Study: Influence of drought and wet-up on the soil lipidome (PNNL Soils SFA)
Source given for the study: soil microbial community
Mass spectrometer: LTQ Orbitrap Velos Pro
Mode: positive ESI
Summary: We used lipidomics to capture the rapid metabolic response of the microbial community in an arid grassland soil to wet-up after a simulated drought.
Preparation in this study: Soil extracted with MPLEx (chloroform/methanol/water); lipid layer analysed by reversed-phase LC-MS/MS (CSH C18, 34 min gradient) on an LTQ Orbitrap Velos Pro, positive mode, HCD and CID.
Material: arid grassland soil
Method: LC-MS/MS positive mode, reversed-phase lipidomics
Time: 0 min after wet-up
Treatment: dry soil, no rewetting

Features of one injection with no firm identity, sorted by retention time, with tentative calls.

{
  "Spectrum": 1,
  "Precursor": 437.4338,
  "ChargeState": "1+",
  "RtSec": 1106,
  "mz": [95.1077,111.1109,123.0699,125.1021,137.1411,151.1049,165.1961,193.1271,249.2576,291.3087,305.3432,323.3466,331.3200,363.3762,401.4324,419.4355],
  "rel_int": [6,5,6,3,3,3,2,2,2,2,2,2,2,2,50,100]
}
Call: Ion formula C29H57O2+; adduct and structure open. This scan alone may not settle the call.

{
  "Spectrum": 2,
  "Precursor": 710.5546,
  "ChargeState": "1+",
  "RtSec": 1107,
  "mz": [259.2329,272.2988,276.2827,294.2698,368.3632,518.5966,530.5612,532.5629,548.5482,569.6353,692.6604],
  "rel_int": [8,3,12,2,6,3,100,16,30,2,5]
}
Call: Tentative composition C41H76NO8+. This scan alone may not settle the call.

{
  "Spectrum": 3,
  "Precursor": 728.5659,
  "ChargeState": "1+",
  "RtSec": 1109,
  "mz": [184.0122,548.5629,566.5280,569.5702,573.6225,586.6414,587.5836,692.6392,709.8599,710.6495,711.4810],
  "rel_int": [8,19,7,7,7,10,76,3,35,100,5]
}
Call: Tentative composition C41H78NO9+. This scan alone may not settle the call. Much of the strong signal is not assigned to this ion.

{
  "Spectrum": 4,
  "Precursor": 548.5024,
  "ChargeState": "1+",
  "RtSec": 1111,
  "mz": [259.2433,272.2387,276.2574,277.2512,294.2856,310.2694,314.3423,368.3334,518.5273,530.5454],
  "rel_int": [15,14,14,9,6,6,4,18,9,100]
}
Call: Ion formula C35H66NO3+; adduct and structure open. This scan alone may not settle the call. Much of the strong signal is not assigned to this ion.

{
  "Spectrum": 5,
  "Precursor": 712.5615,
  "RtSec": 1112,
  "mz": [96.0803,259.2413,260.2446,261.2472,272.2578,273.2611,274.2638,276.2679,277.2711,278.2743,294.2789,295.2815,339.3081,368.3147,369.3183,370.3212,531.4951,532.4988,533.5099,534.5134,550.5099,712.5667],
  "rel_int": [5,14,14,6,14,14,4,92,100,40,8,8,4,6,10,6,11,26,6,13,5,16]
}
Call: Tentative composition C41H76NO8+. Likely class: Sphingolipids. The selected precursor is its M+2 isotope peak. Confidence 0.89.

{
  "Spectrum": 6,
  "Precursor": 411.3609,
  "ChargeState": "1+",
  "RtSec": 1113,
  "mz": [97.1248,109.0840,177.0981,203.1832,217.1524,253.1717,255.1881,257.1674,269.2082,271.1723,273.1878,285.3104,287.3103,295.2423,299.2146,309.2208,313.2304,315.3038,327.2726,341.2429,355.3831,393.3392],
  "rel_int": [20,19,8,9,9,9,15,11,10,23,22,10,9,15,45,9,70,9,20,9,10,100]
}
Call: Ion formula C29H47O+; adduct and structure open. This scan alone may not settle the call. Much of the strong signal is not assigned to this ion.

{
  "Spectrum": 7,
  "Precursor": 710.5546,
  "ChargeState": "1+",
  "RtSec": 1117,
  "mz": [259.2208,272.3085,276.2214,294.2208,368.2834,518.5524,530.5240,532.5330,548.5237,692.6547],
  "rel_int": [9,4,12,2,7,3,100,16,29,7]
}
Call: Tentative composition C41H76NO8+. This scan alone may not settle the call.

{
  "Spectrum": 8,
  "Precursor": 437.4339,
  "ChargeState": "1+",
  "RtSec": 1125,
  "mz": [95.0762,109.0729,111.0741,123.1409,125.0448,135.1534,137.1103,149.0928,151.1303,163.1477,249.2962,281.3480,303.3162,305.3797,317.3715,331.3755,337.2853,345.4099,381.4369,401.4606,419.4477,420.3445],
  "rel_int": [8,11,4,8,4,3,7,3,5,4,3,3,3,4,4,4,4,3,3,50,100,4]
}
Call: Ion formula C29H57O2+; adduct and structure open. This scan alone may not settle the call.

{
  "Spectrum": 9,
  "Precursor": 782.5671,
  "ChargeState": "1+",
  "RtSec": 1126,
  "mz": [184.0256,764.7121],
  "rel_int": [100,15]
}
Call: Tentative composition C44H81NO8P+.

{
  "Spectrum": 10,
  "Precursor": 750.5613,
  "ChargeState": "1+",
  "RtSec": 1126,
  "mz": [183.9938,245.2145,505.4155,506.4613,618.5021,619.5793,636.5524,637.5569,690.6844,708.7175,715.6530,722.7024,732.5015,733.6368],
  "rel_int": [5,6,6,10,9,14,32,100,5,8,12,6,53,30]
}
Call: Tentative composition C40H81NO9P+.

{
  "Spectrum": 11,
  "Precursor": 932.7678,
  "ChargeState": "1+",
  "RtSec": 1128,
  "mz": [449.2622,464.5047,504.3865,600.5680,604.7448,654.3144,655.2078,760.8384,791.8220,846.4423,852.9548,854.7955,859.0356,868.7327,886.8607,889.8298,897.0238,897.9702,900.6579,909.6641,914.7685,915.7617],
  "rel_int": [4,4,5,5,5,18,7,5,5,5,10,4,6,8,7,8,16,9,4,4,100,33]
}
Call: Tentative composition C60H102NO6+.

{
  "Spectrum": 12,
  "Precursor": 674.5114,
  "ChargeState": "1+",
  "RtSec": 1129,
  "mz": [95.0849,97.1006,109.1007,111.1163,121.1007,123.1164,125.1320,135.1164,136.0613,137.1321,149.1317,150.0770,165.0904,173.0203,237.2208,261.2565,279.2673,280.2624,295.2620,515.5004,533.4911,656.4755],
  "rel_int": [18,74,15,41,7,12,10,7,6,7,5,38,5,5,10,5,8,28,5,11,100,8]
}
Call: Ion C37H73NO7P+, likely [M+H]+ of C37H72NO7P; structure open. Likely class: Glycerophospholipids. Confidence 0.80.
Assigned peaks: 533.4911 C35H65O3+; 515.5004 C32H67O4+; 295.2620 C19H35O2+; 280.2624 C18H34NO+; 279.2673 C19H35O+; 261.2565 C19H33+; 237.2208 C16H29O+; 173.0203 C3H10O6P+; 165.0904 C10H13O2+; 149.1317 C11H17+; 137.1321 C10H17+; 135.1164 C10H15+; 125.1320 C9H17+; 123.1164 C9H15+; 121.1007 C9H13+; 111.1163 C8H15+; 109.1007 C8H13+; 97.1006 C7H13+; 95.0849 C7H11+

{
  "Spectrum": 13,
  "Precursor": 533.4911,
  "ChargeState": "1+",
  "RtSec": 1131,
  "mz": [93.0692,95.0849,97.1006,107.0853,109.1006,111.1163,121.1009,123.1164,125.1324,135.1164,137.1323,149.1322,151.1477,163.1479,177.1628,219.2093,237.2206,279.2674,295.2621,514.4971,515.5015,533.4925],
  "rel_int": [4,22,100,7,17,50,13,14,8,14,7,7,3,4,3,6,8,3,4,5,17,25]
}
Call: Tentative composition C35H65O3+. Confidence 0.71.
Assigned peaks: 533.4925 C35H65O3+ (precursor); 237.2206 C16H29O+; 219.2093 C16H27+; 149.1322 C11H17+; 137.1323 C10H17+; 135.1164 C10H15+; 125.1324 C9H17+; 123.1164 C9H15+; 121.1009 C9H13+; 111.1163 C8H15+; 109.1006 C8H13+; 107.0853 C8H11+; 97.1006 C7H13+; 95.0849 C7H11+; 93.0692 C7H9+

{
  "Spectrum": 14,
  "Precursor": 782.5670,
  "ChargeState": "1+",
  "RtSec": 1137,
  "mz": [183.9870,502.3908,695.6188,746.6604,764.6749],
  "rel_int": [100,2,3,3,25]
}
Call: Tentative composition C44H81NO8P+. This scan alone may not settle the call.

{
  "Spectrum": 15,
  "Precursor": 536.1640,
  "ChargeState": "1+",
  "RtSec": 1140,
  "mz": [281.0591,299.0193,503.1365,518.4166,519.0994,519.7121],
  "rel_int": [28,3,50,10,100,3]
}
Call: Likely siloxane background ion. This scan alone may not settle the call. Confidence 0.93.
